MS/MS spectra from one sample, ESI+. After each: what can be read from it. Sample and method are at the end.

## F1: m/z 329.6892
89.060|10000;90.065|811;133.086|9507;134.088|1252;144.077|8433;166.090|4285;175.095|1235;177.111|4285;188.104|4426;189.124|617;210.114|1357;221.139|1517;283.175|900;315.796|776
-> Small ions: 89.060 C4H9O2+. Often a marker: 89.060 (polyethylene glycol unit); isomers are possible. RT = 3.1 min

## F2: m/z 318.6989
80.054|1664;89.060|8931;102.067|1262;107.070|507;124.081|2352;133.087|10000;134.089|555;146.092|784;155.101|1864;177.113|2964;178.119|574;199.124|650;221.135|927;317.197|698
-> Small ions: 107.070 C4H11O3+, 89.060 C4H9O2+. Often a marker: 89.060 (polyethylene glycol unit); isomers are possible. RT = 3.1 min

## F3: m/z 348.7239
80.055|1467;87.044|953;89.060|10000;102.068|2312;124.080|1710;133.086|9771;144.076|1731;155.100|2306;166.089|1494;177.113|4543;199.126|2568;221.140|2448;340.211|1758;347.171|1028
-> Small ions: 144.076 C5H10N3O2+, 89.060 C4H9O2+, 87.044 C4H7O2+. Often a marker: 89.060 (polyethylene glycol unit); isomers are possible. RT = 3.2 min

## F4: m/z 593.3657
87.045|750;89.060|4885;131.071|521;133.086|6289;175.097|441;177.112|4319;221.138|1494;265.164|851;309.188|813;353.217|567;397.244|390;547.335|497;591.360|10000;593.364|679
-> Small ions: 89.060 C4H9O2+. Often a marker: 89.060 (polyethylene glycol unit); isomers are possible. RT = 3.1 min

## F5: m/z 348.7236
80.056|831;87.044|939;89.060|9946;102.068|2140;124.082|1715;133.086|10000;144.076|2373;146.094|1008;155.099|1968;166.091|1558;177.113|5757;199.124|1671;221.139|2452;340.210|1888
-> Small ions: 144.076 C5H10N3O2+, 89.060 C4H9O2+, 87.044 C4H7O2+. Often a marker: 89.060 (polyethylene glycol unit); isomers are possible. RT = 3.2 min

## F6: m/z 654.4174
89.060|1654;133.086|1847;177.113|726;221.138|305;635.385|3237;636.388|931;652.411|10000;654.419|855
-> [M+NH4]+ of C28H58O15, probably HO-PEG14-OH, OCCOCCOCCOCCOCCOCCOCCOCCOCCOCCOCCOCCOCCOCCO. What was isolated is the M+2 isotope of that ion. Confidence 0.70. RT = 3.1 min

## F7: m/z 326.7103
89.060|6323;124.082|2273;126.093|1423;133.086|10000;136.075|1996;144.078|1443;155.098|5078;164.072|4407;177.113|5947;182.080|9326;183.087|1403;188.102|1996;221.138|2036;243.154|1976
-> Small ions: 89.060 C4H9O2+. Often a marker: 89.060 (polyethylene glycol unit); isomers are possible. RT = 3.1 min

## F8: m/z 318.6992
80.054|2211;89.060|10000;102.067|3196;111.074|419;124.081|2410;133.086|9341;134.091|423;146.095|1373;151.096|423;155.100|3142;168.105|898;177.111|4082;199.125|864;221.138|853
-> Small ions: 89.060 C4H9O2+. Often a marker: 89.060 (polyethylene glycol unit); isomers are possible. RT = 3.1 min

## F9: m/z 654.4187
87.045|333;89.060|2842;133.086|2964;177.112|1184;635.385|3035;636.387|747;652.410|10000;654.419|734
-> [M+NH4]+ of C28H58O15; best candidate, uncertain: HO-PEG14-OH, OCCOCCOCCOCCOCCOCCOCCOCCOCCOCCOCCOCCOCCOCCO. What was isolated is the M+2 isotope of that ion. Confidence 0.70. RT = 3.1 min

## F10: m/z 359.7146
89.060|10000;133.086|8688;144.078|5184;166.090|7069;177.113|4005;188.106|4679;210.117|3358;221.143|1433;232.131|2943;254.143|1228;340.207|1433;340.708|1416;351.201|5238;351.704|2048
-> Small ions: 89.060 C4H9O2+. Often a marker: 89.060 (polyethylene glycol unit); isomers are possible. RT = 3.2 min

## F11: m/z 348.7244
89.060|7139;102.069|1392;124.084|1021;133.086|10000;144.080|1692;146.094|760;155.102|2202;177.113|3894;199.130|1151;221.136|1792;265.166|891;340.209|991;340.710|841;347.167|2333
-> Small ions: 144.080 C10H10N+, 89.060 C4H9O2+. Often a marker: 89.060 (polyethylene glycol unit); isomers are possible. RT = 3.2 min

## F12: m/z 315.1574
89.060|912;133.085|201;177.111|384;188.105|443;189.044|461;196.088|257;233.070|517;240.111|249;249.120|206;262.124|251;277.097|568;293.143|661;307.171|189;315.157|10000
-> Ion formula probably C19H23O4+. A better scan would help confirm this. RT = 3.0 min

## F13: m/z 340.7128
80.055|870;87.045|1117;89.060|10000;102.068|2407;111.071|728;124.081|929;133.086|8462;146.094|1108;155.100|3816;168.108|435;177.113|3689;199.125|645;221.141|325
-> Small ions: 89.060 C4H9O2+, 87.045 C4H7O2+. Often a marker: 89.060 (polyethylene glycol unit); isomers are possible. RT = 3.2 min

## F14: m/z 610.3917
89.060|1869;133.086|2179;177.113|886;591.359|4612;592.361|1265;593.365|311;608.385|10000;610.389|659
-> Ion formula probably C26H58NO14+. What was isolated is the M+2 isotope of that ion. Confidence 0.50. RT = 3.1 min

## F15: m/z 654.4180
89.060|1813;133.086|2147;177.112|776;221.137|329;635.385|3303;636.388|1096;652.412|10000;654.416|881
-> [M+NH4]+ of C28H58O15; best candidate, uncertain: HO-PEG14-OH, OCCOCCOCCOCCOCCOCCOCCOCCOCCOCCOCCOCCOCCOCCO. What was isolated is the M+2 isotope of that ion. Confidence 0.66. RT = 3.1 min

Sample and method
Source: Homo sapiens
Acquired on: maXis
Study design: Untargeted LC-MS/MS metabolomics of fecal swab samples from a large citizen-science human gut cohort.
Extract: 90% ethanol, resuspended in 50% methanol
Material: feces
Clinical group: healthy
Project: AmericanGut3K dataset
Keywords: Fecal
MassIVE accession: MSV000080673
